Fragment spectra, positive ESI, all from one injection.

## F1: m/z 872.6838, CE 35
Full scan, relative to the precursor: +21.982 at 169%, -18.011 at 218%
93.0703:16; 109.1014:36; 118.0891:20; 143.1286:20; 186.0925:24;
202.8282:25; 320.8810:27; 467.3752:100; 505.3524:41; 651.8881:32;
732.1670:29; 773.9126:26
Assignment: Fragments with one fitting formula: 109.1014 C8H13+, 93.0703 C7H9+. Elutes at 312 s.

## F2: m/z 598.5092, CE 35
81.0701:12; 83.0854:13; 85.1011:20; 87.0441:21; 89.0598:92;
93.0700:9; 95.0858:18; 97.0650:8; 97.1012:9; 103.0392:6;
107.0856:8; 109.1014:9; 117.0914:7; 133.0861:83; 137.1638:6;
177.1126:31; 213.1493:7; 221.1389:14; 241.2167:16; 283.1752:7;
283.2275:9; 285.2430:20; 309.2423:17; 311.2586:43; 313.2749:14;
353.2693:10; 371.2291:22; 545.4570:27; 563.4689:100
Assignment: Fragments with one fitting formula: 117.0914 C6H13O2+, 109.1014 C8H13+, 107.0856 C8H11+, 103.0392 C4H7O3+, 97.1012 C7H13+, 97.0650 C6H9O+, 95.0858 C7H11+, 93.0700 C7H9+, 89.0598 C4H9O2+, 87.0441 C4H7O2+, 85.1011 C6H13+, 83.0854 C6H11+, 81.0701 C6H9+. The spectrum may be mixed. Elutes at 313 s.

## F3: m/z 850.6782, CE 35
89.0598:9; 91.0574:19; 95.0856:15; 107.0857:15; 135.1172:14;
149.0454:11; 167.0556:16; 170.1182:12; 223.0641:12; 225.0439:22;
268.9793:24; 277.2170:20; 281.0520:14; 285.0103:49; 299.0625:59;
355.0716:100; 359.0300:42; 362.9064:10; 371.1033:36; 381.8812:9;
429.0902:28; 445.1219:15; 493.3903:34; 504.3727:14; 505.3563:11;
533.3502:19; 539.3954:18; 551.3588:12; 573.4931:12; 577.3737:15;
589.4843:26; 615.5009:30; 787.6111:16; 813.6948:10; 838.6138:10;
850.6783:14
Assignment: Fragments with one fitting formula: 170.1182 C9H16NO2+, 135.1172 C10H15+, 107.0857 C8H11+, 95.0856 C7H11+, 89.0598 C4H9O2+. The spectrum may be mixed. Elutes at 311 s.

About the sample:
Species: Homo sapiens
MS platform: Obitrap ID-X Tribrid
Clinical group: deceased body donor
Material: tibial bone
Method: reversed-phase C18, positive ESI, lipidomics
Decomposition stage: Fresh
Time: 2-10 days (fresh, pre-placement)
Data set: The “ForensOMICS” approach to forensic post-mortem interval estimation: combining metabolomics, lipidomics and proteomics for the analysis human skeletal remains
